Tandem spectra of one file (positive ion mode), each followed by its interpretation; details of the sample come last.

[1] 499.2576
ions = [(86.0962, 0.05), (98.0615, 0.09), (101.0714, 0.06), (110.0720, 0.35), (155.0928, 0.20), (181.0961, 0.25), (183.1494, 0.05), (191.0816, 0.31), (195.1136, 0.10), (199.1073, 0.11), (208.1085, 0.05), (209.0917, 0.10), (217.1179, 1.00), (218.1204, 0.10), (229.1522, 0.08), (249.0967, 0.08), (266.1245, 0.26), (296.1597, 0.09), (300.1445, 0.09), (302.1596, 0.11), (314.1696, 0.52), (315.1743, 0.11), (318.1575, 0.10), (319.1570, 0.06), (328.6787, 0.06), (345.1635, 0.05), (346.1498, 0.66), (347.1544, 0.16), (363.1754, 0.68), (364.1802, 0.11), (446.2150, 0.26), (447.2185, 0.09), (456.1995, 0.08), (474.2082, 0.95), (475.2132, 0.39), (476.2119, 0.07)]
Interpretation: Low-mass fragments fit 101.0714 C4H9N2O+, 86.0962 C5H12N+. No confident formula. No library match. Retention 4.0 min.

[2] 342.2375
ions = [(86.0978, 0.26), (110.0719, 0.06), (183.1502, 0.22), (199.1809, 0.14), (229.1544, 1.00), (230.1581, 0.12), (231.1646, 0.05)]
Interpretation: [M+H]+ of C17H31N3O4; probably diprotin A, CCC(C)C(N)C(=O)N1CCCC1C(=O)NC(C(=O)O)C(C)CC or a near isomer. Class: Carboxylic acids and derivatives. (p = 0.89). Retention 4.0 min.
Candidates for C17H31N3O4 [M+H]+, with the chance of each: 31% diprotin A, CCC(C)C(N)C(=O)N1CCCC1C(=O)NC(C(=O)O)C(C)CC; 6% Leu-Pro-Ile, CCC(C)C(NC(=O)C1CCCN1C(=O)C(N)CC(C)C)C(=O)O; 4% Ile-Pro-Leu, CCC(C)C(N)C(=O)N1CCCC1C(=O)NC(CC(C)C)C(=O)O; 3% Leu-Pro-Leu, CC(C)CC(N)C(=O)N1CCCC1C(=O)NC(CC(C)C)C(=O)O; 56% something else
Peaks: 229.1544: C11H21N2O3+; 199.1809: C11H23N2O+; 183.1502: C10H19N2O+; 110.0719: C5H8N3+; 86.0978: C5H12N+

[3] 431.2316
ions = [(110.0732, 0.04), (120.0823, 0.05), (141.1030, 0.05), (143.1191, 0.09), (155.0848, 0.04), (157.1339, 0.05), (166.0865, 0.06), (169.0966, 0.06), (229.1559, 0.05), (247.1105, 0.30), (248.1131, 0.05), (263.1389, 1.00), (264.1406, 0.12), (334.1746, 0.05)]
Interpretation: [M+H]+ of C19H34N4O5S; a weak lead is CSCCC(NC(=O)C1CCCN1C(=O)C(CC(C)C)NC(=O)C(C)N)C(=O)O or something close to it. Class: Polypeptides. A better scan would help confirm this. (p = 0.51). Retention 4.0 min.
Candidates for C19H34N4O5S [M+H]+, with the chance of each: 30% CCC(C)C(NC(=O)C(C)N)C(=O)N1CCCC1C(=O)NC(CCSC)C(=O)O; 15% CSCCC(NC(=O)C1CCCN1C(=O)C(CC(C)C)NC(=O)C(C)N)C(=O)O; 55% something else
Peaks: 334.1746: C17H24N3O4+ loss of C2H11NOS; 247.1105: C10H19N2O3S+; 229.1559: C11H21N2O3+; 169.0966: C8H13N2O2+; 166.0865: C9H12NO2+; 157.1339: C8H17N2O+; 155.0848: C12H11+; 143.1191: C7H15N2O+; 141.1030: C7H13N2O+; 120.0823: C8H10N+

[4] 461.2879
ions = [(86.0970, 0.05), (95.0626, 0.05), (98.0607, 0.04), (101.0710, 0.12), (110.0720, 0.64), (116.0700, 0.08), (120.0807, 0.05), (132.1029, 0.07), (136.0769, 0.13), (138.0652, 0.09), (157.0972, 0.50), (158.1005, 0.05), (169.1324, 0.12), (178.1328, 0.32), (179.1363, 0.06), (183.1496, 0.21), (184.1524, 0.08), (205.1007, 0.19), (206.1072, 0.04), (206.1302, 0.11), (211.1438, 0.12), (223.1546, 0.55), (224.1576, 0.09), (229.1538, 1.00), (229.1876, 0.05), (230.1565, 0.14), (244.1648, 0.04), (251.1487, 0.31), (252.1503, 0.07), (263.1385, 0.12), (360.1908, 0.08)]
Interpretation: Tentative composition C23H37N6O4+. (p = 0.57). Retention 4.3 min.
Peaks: 360.1908: C19H26N3O4+; 263.1385: C14H19N2O3+; 244.1648: C11H22N3O3+; 229.1538: C11H21N2O3+; 211.1438: C11H19N2O2+; 206.1302: C11H16N3O+; 205.1007: C16H13+; 183.1496: C10H19N2O+; 178.1328: C10H16N3+; 157.0972: C7H13N2O2+; 136.0769: C8H10NO+; 132.1029: C6H14NO2+; 120.0807: C8H10N+; 116.0700: C5H10NO2+; 110.0720: C5H8N3+; 101.0710: C4H9N2O+; 98.0607: C5H8NO+; 95.0626: C5H7N2+; 86.0970: C5H12N+

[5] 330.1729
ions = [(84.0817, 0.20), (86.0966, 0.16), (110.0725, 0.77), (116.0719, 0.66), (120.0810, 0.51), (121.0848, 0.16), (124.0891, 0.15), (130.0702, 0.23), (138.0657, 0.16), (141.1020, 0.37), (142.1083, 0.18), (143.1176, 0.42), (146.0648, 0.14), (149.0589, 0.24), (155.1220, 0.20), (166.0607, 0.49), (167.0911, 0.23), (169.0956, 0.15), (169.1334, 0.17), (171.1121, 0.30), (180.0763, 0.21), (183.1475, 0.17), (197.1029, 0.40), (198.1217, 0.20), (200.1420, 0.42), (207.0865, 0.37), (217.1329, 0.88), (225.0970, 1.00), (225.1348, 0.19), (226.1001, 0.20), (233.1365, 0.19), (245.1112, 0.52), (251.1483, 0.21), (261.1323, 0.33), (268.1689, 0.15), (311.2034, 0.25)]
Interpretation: Low-mass fragments fit 116.0719 C5H10NO2+, 86.0966 C5H12N+, 84.0817 C5H10N+. No confident formula. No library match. Retention 4.3 min.

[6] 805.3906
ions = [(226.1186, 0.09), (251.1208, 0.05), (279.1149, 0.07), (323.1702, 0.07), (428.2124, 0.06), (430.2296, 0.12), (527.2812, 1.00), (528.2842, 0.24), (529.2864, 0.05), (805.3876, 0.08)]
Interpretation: Ion C37H57N8O10S+, likely [M+H]+ of C37H56N8O10S; structure open. (p = 0.85). Retention 4.4 min.
Candidates for C37H56N8O10S [M+H]+, with the chance of each: 21% CSCCC(N)C(=O)NC(Cc1ccccc1)C(=O)N1CCCC1C(=O)N1CCCC1C(=O)NC(CCC(N)=O)C(=O)NC(CO)C(=O)NC(C(=O)O)C(C)C (in silico); 79% something else
Peaks: 805.3876: C37H57N8O10S+ (precursor); 226.1186: C10H16N3O3+

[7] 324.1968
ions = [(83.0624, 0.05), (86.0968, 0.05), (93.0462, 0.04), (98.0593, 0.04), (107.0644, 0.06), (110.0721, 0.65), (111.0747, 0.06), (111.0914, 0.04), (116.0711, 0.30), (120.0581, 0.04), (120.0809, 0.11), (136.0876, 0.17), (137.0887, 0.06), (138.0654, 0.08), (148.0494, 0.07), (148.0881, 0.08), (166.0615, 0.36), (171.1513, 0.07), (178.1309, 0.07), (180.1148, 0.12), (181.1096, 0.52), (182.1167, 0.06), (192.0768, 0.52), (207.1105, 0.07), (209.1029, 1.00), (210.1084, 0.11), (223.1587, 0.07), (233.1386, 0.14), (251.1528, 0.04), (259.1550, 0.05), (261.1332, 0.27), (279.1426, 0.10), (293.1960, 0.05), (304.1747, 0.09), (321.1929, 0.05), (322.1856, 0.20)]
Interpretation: Neutral losses: C2H7N to 279.1426. Low-mass fragments fit 116.0711 C5H10NO2+, 86.0968 C5H12N+. No confident formula. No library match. Retention 4.4 min.

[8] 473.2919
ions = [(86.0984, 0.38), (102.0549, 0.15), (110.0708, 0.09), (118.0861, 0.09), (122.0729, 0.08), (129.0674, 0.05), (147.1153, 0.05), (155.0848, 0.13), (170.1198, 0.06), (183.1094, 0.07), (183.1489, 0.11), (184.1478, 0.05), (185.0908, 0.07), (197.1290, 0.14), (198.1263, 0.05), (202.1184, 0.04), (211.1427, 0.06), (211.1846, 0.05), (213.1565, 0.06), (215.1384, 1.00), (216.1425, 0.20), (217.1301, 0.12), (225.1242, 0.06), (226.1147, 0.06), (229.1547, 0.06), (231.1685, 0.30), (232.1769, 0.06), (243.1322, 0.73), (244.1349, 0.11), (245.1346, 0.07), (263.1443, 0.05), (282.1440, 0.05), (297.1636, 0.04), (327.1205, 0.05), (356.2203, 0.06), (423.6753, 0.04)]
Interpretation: Ion C22H41N4O7+, likely [M+H]+ of C22H40N4O7; structure open. A better scan would help confirm this. (p = 0.84). Retention 4.4 min.
Peaks: 356.2203: C17H30N3O5+; 297.1636: C11H25N2O7+; 282.1440: C13H20N3O4+; 231.1685: C11H23N2O3+; 229.1547: C11H21N2O3+; 225.1242: C11H17N2O3+; 217.1301: C8H17N4O3+; 215.1384: C10H19N2O3+; 202.1184: C8H16N3O3+; 197.1290: C10H17N2O2+; 183.1489: C10H19N2O+; 183.1094: C4H15N4O4+; 170.1198: C9H16NO2+; 155.0848: C12H11+; 129.0674: C5H9N2O2+; 118.0861: C5H12NO2+; 110.0708: C5H8N3+; 102.0549: C4H8NO2+; 86.0984: C5H12N+

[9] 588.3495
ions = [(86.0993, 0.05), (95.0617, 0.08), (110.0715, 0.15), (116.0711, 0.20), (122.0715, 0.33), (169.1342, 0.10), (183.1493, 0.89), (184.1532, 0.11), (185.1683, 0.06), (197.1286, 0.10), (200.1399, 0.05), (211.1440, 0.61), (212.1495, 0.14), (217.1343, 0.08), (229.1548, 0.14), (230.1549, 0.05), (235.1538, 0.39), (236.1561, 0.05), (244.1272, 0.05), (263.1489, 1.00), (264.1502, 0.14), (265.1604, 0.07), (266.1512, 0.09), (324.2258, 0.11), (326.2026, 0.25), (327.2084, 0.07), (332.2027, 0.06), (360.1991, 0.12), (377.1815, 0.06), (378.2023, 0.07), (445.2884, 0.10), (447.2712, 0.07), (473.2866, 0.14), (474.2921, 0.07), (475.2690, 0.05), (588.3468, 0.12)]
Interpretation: Tentative composition C29H46N7O6+. A better scan would help confirm this. (p = 0.70). Retention 4.4 min.
Peaks: 588.3468: C29H46N7O6+ (precursor); 378.2023: C19H28N3O5+; 377.1815: C18H25N4O5+; 360.1991: C13H26N7O5+; 326.2026: C11H28N5O6+; 266.1512: C13H20N3O3+; 230.1549: C15H20NO+; 229.1548: C11H21N2O3+; 217.1343: C13H17N2O+; 211.1440: C11H19N2O2+; 200.1399: C9H18N3O2+; 197.1286: C10H17N2O2+; 183.1493: C10H19N2O+; 169.1342: C9H17N2O+; 122.0715: C6H8N3+; 116.0711: C5H10NO2+; 110.0715: C5H8N3+; 95.0617: C5H7N2+

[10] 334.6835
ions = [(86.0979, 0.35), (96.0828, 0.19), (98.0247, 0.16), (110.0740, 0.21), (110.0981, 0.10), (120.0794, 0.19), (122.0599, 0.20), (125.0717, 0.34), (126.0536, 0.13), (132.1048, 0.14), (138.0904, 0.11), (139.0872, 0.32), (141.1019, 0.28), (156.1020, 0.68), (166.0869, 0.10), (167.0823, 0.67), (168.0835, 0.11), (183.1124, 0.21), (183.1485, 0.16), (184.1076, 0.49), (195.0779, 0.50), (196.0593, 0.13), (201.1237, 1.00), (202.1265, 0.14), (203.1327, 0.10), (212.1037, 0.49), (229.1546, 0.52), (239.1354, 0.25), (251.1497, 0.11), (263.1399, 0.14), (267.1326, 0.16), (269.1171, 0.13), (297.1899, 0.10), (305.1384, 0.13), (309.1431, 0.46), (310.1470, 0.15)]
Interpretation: Low-mass fragments fit 110.0981 C7H12N+, 98.0247 C4H4NO2+, 96.0828 C6H10N+, 86.0979 C5H12N+. No confident formula. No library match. Retention 4.4 min.

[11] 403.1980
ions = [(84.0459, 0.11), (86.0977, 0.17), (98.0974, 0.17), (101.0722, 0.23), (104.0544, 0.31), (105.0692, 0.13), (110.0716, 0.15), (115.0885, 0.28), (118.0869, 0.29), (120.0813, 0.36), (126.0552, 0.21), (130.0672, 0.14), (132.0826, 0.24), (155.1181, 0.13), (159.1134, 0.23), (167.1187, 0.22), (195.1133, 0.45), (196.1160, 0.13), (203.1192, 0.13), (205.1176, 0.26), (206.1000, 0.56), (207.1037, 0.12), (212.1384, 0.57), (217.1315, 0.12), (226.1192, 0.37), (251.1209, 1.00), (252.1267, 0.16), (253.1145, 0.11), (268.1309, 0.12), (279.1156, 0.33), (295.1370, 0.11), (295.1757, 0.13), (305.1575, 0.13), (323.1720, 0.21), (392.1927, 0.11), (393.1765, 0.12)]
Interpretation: Low-mass fragments fit 118.0869 C5H12NO2+, 115.0885 C5H11N2O+, 101.0722 C4H9N2O+, 98.0974 C6H12N+, 86.0977 C5H12N+, 84.0459 C4H6NO+. Ranked ion formulas (unconfirmed): C20H27N4O5+ 0.18. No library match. Retention 4.4 min.

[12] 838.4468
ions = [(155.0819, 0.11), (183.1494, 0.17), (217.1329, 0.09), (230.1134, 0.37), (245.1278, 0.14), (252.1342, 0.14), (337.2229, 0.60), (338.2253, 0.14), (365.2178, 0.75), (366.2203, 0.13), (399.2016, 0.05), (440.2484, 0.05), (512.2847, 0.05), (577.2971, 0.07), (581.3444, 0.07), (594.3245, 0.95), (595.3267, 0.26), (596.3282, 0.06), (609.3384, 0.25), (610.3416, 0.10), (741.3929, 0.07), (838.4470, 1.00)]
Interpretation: [M+H]+ of C41H59N9O10; a weak lead is CCC(C)C(NC(=O)C1CCCN1C(=O)CNC(=O)C1CCCN1C(=O)C(Cc1ccccc1)NC(=O)C1CCCN1)C(=O)N1CCCC1C(=O)NC(CC(N)=O)C(=O)O or something close to it. Class: Peptidomimetics. (p = 0.52). Retention 4.5 min.
Candidates for C41H59N9O10 [M+H]+, with the chance of each: 52% CCC(C)C(NC(=O)C1CCCN1C(=O)CNC(=O)C1CCCN1C(=O)C(Cc1ccccc1)NC(=O)C1CCCN1)C(=O)N1CCCC1C(=O)NC(CC(N)=O)C(=O)O; 5% CC(C)CC(NC(=O)C1CCCN1C(=O)CNC(=O)C1CCCN1C(=O)C(Cc1ccccc1)NC(=O)C1CCCN1)C(=O)N1CCCC1C(=O)NC(CC(N)=O)C(=O)O (in silico); 43% something else
Peaks: 838.4470: C41H60N9O10+ (precursor); 183.1494: C10H19N2O+; 155.0819: C7H11N2O2+

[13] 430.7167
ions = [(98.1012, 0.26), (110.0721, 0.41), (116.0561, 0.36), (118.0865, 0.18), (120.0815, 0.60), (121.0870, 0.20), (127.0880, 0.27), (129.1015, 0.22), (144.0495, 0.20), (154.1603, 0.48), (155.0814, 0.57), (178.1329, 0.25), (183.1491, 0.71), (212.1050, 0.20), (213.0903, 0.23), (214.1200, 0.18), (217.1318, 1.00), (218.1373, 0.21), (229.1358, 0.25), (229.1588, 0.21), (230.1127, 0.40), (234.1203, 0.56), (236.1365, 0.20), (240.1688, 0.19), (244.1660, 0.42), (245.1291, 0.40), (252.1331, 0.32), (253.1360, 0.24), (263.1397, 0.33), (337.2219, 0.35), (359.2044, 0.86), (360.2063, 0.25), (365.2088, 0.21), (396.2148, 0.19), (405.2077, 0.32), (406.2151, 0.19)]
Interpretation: Low-mass fragments fit 154.1603 C10H20N+, 118.0865 C5H12NO2+. No confident formula. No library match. Retention 4.6 min.

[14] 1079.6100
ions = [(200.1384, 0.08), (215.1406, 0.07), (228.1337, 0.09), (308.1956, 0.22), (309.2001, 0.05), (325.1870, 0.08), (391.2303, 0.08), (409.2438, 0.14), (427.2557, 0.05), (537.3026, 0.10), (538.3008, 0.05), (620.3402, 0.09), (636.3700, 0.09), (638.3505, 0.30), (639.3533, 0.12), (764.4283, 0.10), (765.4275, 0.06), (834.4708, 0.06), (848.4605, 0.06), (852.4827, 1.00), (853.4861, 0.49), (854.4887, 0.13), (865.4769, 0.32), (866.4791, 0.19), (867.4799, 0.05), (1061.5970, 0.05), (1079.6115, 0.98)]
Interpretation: Ion C49H83N12O15+, likely [M+H]+ of C49H82N12O15; structure open. Class: Polypeptides. A better scan would help confirm this. (p = 0.90). Retention 4.6 min.
Candidates for C49H82N12O15 [M+H]+, with the chance of each: 28% CCC(C)C(NC(=O)C(N)CC(N)=O)C(=O)N1CCCC1C(=O)N1CCCC1C(=O)NC(CC(C)C)C(=O)NC(C(=O)NC(CCC(N)=O)C(=O)NC(C(=O)N1CCCC1C(=O)NC(C(=O)O)C(C)C)C(C)O)C(C)O; 72% something else
Peaks: 1079.6115: C49H83N12O15+ (precursor); 1061.5970: C49H81N12O14+ loss of H2O; 215.1406: C10H19N2O3+

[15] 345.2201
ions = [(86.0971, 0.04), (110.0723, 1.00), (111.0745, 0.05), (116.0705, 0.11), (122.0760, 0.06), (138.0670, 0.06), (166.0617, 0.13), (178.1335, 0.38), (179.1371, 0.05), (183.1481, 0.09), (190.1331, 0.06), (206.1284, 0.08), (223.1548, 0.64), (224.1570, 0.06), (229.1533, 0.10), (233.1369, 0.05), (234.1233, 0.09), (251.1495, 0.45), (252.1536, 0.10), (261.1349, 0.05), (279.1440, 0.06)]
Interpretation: Probably not a sample metabolite as such: magnesium adduct ion, MgC13H34N2O5Na+. (p = 0.51). Retention 4.7 min.

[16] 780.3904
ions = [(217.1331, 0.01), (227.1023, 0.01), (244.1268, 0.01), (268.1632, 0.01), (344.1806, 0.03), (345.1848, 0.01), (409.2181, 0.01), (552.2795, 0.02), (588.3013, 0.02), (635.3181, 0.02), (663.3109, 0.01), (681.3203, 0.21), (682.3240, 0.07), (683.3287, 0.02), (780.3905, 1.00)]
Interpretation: Ion C37H55N7NaO10+, likely [M+Na]+ of C37H55N7O10; structure open. (p = 0.87). Retention 4.7 min.

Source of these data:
Source: Staphylococcus aureus
Acquired on: maxis
Preparation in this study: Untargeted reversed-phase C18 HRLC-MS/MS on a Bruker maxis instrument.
Medium: CA-MHB
Dataset: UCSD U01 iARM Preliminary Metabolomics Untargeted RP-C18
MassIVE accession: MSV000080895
